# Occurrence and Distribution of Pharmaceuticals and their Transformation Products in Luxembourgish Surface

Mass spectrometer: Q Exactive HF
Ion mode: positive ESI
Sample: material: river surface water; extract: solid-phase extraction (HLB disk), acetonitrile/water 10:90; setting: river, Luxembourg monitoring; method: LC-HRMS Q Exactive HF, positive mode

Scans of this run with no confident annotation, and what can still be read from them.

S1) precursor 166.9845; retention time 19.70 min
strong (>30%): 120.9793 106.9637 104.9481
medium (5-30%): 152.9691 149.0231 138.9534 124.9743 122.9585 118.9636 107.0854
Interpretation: Reads as inorganic or metal-containing ion. (p = 0.80)

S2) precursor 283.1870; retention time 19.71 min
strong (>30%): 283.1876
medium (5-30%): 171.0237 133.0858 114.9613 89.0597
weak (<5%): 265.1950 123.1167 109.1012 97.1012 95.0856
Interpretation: Fragments with one fitting formula: 97.1012 C7H13+, 89.0597 C4H9O2+.

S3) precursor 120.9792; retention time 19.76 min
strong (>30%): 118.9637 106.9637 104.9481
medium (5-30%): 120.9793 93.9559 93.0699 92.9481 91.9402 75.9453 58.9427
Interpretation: Reads as inorganic or metal-containing ion. (p = 0.80)

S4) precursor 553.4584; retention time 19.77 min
strong (>30%): 553.4587 [C35H62NaO3+ (precursor)]
medium (5-30%): 89.0596
weak (<5%): 240.0281 147.1014 [C7H15O3+] 145.1221 [C8H17O2+] 133.0855 101.0961 [C6H13O+] 81.0309 [C3H6NaO+] 59.0492 [C3H7O+] 57.0700 [C4H9+]
Interpretation: Likely Irganox 1076, CCCCCCCCCCCCCCCCCCOC(=O)CCc1cc(C(C)(C)C)c(O)c(C(C)(C)C)c1 or a close isomer (C35H62O3, [M+Na]+). Class: Fatty Acyls. Another ion of the same compound would help confirm this. (p = 0.76)

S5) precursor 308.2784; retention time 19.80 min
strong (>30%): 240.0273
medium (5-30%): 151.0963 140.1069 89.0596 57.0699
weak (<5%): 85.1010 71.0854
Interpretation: Ion formula probably C16H38NO4+. A better scan would help confirm this. Much of the strong signal is not assigned to this ion.

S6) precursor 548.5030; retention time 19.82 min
strong (>30%): 149.0596 [C9H9O2+] 107.0490 [C7H7O+] 89.0596
medium (5-30%): 167.0702 [C9H11O3+] 163.1115 [C11H15O+] 145.1221 [C8H17O2+] 133.0857 101.0960 [C6H13O+] 59.0492 [C3H7O+] 57.0700 [C4H9+]
Interpretation: Likely Irganox 1076, CCCCCCCCCCCCCCCCCCOC(=O)CCc1cc(C(C)(C)C)c(O)c(C(C)(C)C)c1 or a close isomer (C35H62O3, [M+NH4]+). (p = 0.82).
Ranked candidates for C35H62O3 [M+NH4]+: Irganox 1076, CCCCCCCCCCCCCCCCCCOC(=O)CCc1cc(C(C)(C)C)c(O)c(C(C)(C)C)c1 (0.17); octadecyl 3-(2,3-ditert-butyl-4-hydroxyphenyl)propanoate, CCCCCCCCCCCCCCCCCCOC(=O)CCc1ccc(O)c(C(C)(C)C)c1C(C)(C)C (0.04); octadecyl 3-(2,6-ditert-butyl-4-hydroxyphenyl)propanoate, CCCCCCCCCCCCCCCCCCOC(=O)CCc1c(C(C)(C)C)cc(O)cc1C(C)(C)C (0.04); none of these (0.75)

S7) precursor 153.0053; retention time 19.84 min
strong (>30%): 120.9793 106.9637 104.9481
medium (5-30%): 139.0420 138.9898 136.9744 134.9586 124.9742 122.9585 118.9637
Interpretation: Reads as inorganic or metal-containing ion. (p = 0.80)

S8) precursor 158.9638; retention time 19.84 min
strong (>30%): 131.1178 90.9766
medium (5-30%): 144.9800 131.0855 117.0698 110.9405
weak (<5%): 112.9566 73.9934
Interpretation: Reads as inorganic or metal-containing ion. A better scan would help confirm this. (p = 0.78)

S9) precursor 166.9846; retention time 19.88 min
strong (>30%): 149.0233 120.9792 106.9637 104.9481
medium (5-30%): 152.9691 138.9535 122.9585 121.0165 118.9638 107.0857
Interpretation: Reads as inorganic or metal-containing ion. (p = 0.80)

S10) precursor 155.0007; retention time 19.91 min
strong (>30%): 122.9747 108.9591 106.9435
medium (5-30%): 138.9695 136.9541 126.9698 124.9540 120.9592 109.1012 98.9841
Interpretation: Precursor loses CH4O to 122.9747, C2H6O to 108.9591.

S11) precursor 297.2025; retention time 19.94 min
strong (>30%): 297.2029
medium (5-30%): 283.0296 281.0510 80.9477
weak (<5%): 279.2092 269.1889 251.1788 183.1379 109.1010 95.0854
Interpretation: Fragments with one fitting formula: 95.0854 C7H11+.

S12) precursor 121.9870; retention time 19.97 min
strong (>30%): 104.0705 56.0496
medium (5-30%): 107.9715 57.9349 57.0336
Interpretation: Reads as inorganic or metal-containing ion. A better scan would help confirm this. (p = 0.76)

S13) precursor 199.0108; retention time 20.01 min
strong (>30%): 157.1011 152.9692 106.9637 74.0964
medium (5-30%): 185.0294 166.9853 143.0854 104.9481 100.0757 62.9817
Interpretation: Likely nickel adduct ion: NiC4H13O5+. (p = 0.73)

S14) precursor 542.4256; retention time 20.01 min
strong (>30%): 133.0858 [C6H13O3+] 89.0597 [C4H9O2+] 85.1012 [C6H13+] 71.0855 [C5H11+] 59.0493 [C3H7O+] 57.0700 [C4H9+]
medium (5-30%): 177.1120 [C8H17O4+] 117.0910 [C6H13O2+] 103.0754 [C5H11O2+] 87.0440 [C4H7O2+]
Interpretation: Tentatively CCCCCCCCCCOCC(C)OCCOCCOCCOCCOCCOCCOCCO or a related isomer (C27H56O9, [M+NH4]+). (p = 0.51).
Ranked candidates for C27H56O9 [M+NH4]+: CCCCCCCCCCOCC(C)OCCOCCOCCOCCOCCOCCOCCO (0.39); CCCCCCCCCCOCCCOCCOCCOCCOCCOCCOCCOCCO (in silico) (0.04); CCCCCCCCCCCOCCOCCOCCOCCOCCOCCOCCOCCO (0.03); none of these (0.54)

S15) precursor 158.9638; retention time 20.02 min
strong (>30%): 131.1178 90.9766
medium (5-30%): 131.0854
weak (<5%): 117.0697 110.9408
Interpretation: Reads as inorganic or metal-containing ion. A better scan would help confirm this. (p = 0.78)

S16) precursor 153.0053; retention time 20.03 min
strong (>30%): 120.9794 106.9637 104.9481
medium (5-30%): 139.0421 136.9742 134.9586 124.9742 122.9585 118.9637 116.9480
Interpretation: Reads as inorganic or metal-containing ion. (p = 0.80)

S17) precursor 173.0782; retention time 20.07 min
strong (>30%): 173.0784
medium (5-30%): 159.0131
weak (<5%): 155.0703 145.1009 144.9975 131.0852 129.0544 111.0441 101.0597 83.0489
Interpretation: Ion formula probably C6H14NaO4+. Another ion of the same compound would help confirm this.

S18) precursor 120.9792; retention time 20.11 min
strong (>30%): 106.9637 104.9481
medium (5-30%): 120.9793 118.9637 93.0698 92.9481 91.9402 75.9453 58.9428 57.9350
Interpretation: Reads as inorganic or metal-containing ion. (p = 0.80)

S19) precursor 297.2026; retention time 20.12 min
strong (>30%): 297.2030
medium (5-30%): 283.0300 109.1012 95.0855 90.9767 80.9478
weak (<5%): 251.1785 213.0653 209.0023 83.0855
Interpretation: Fragments with one fitting formula: 95.0855 C7H11+, 83.0855 C6H11+.

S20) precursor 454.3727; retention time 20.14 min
strong (>30%): 133.0858 [C6H13O3+] 89.0597 [C4H9O2+] 85.1012 [C6H13+] 71.0855 [C5H11+] 57.0700 [C4H9+]
medium (5-30%): 239.1487 [C10H23O6+] 206.8725 177.1121 [C8H17O4+] 99.1168 [C7H15+] 59.0493 [C3H7O+]
Interpretation: Tentatively CCCCCCCCCCCOCCOCCOCCOCCOCCOCCO or a related isomer (C23H48O7, [M+NH4]+). Class: Organooxygen compounds. (p = 0.65).
Ranked candidates for C23H48O7 [M+NH4]+: CCCCCCCCCCCOCCOCCOCCOCCOCCOCCO (0.65); none of these (0.35)

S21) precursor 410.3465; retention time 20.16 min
strong (>30%): 133.0859 89.0597 85.1012 [C6H13+] 71.0855 [C5H11+] 57.0700 [C4H9+]
medium (5-30%): 239.1484 [C10H23O6+] 195.1227 [C8H19O5+] 177.1120 99.1169 [C7H15+] 80.9477
Interpretation: Tentatively 2-[2-[2-[2-(2-undecoxyethoxy)ethoxy]ethoxy]ethoxy]ethanol, CCCCCCCCCCCOCCOCCOCCOCCOCCO or a related isomer (C21H44O6, [M+NH4]+). (p = 0.55).
Ranked candidates for C21H44O6 [M+NH4]+: 2-[2-[2-[2-(2-undecoxyethoxy)ethoxy]ethoxy]ethoxy]ethanol, CCCCCCCCCCCOCCOCCOCCOCCOCCO (0.55); CC(C)CCCCCCCCOCCOCCOCCOCCOCCO (0.06); CCCCCCCC(C)CCOCCOCCOCCOCCOCCO (0.05); CCC(C)CCCCCCCOCCOCCOCCOCCOCCO (0.05); none of these (0.29)

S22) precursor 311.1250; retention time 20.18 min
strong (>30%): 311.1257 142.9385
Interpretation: Ion formula probably C17H20NaO4+. Another ion of the same compound would help confirm this. Much of the strong signal is not assigned to this ion.

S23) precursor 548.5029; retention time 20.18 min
strong (>30%): 149.0596 [C9H9O2+] 107.0491 [C7H7O+] 59.0493 [C3H7O+]
medium (5-30%): 167.0701 [C9H11O3+] 163.1115 [C11H15O+] 131.0702 [C6H11O3+] 117.0909 [C6H13O2+] 115.0753 [C6H11O2+] 71.0855 [C5H11+] 57.0700 [C4H9+]
Interpretation: Likely Irganox 1076, CCCCCCCCCCCCCCCCCCOC(=O)CCc1cc(C(C)(C)C)c(O)c(C(C)(C)C)c1 or a close isomer (C35H62O3, [M+NH4]+). (p = 0.71).
Ranked candidates for C35H62O3 [M+NH4]+: Irganox 1076, CCCCCCCCCCCCCCCCCCOC(=O)CCc1cc(C(C)(C)C)c(O)c(C(C)(C)C)c1 (0.71); none of these (0.29)

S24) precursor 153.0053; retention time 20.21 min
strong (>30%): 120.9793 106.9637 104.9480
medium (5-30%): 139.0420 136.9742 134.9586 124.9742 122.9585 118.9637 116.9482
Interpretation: Reads as inorganic or metal-containing ion. (p = 0.80)

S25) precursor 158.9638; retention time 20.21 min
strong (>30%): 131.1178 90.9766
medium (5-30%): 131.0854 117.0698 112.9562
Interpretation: Reads as inorganic or metal-containing ion. A better scan would help confirm this. (p = 0.78)

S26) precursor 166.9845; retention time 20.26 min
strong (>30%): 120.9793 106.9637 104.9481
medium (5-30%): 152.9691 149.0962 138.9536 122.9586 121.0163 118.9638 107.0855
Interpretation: Reads as inorganic or metal-containing ion. (p = 0.80)

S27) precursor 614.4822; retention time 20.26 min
strong (>30%): 89.0597 [C4H9O2+] 85.1011 [C6H13+] 71.0855 [C5H11+] 57.0700 [C4H9+]
medium (5-30%): 133.0859 [C6H13O3+] 131.1065 [C7H15O2+] 103.0754 [C5H11O2+] 87.0441 [C4H7O2+] 73.0648 [C4H9O+] 59.0493 [C3H7O+]
Interpretation: Tentatively CCCCCCCCCCOCC(C)OCC(C)OCC(C)OCCOCCOCCOCCOCCOCCO or a related isomer (C31H64O10, [M+NH4]+). (p = 0.58).
Ranked candidates for C31H64O10 [M+NH4]+: CCCCCCCCCCOCC(C)OCC(C)OCC(C)OCCOCCOCCOCCOCCOCCO (0.58); CCCCCCCCCCCCCOCCOCCOCCOCCOCCOCCOCCOCCOCCO (0.06); none of these (0.36)

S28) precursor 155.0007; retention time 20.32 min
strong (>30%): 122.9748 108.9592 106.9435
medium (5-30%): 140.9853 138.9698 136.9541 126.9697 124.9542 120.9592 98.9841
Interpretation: Precursor loses C2H4 to 126.9697, CH4O to 122.9748, C2H6O to 108.9592.

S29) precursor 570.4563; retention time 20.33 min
strong (>30%): 133.0859 [C6H13O3+] 89.0597 [C4H9O2+] 85.1012 [C6H13+] 71.0855 [C5H11+] 59.0493 [C3H7O+] 57.0700 [C4H9+]
medium (5-30%): 127.1480 [C9H19+] 103.0753 [C5H11O2+] 87.0805 [C5H11O+] 87.0441 [C4H7O2+]
Interpretation: Tentatively CCCCCCCCCCCCCOCCOCCOCCOCCOCCOCCOCCOCCO or a related isomer (C29H60O9, [M+NH4]+). (p = 0.50).
Ranked candidates for C29H60O9 [M+NH4]+: CCCCCCCCCCCCCOCCOCCOCCOCCOCCOCCOCCOCCO (0.50); CC(C)CCCCCCCCCCOCCOCCOCCOCCOCCOCCOCCOCCO (0.05); CCCCCCCCCCCC(C)OCCOCCOCCOCCOCCOCCOCCOCCO (0.04); none of these (0.41)

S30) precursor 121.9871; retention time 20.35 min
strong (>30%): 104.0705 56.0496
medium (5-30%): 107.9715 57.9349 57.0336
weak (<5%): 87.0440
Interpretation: Reads as inorganic or metal-containing ion. A better scan would help confirm this. (p = 0.76)

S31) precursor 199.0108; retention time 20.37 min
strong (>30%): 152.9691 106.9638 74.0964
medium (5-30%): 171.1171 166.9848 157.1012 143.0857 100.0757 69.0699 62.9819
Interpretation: Likely nickel adduct ion: NiC4H13O5+. (p = 0.73)

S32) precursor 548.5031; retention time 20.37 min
strong (>30%): 149.0597 [C9H9O2+] 107.0491 [C7H7O+] 89.0597
medium (5-30%): 207.1734 [C14H23O+] 167.0703 [C9H11O3+] 163.1115 [C11H15O+] 133.0858 71.0856 [C5H11+] 59.0493 [C3H7O+] 57.0700 [C4H9+]
Interpretation: Likely Irganox 1076, CCCCCCCCCCCCCCCCCCOC(=O)CCc1cc(C(C)(C)C)c(O)c(C(C)(C)C)c1 or a close isomer (C35H62O3, [M+NH4]+). (p = 0.82).
Ranked candidates for C35H62O3 [M+NH4]+: Irganox 1076, CCCCCCCCCCCCCCCCCCOC(=O)CCc1cc(C(C)(C)C)c(O)c(C(C)(C)C)c1 (0.17); octadecyl 3-(2,3-ditert-butyl-4-hydroxyphenyl)propanoate, CCCCCCCCCCCCCCCCCCOC(=O)CCc1ccc(O)c(C(C)(C)C)c1C(C)(C)C (0.04); octadecyl 3-(2,6-ditert-butyl-4-hydroxyphenyl)propanoate, CCCCCCCCCCCCCCCCCCOC(=O)CCc1c(C(C)(C)C)cc(O)cc1C(C)(C)C (0.04); none of these (0.75)

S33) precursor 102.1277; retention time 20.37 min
strong (>30%): 102.1277 [C6H16N+ (precursor)]
medium (5-30%): 74.0964 [C4H12N+ loss of C2H4] 74.0600 58.0653 [C3H8N+ loss of C3H8]
weak (<5%): 85.0284 82.8709 72.0807 [C4H10N+ loss of C2H6] 69.9432 60.0445 56.0496
Interpretation: [M+H]+ of C6H15N; best candidate, uncertain: Triethylamine, CCN(CC)CC. Class: Organonitrogen compounds. (p = 0.55).
Ranked candidates for C6H15N [M+H]+: Triethylamine, CCN(CC)CC (0.55); none of these (0.45)

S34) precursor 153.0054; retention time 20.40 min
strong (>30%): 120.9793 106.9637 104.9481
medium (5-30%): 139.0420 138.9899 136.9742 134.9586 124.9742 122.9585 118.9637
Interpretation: Reads as inorganic or metal-containing ion. (p = 0.80)
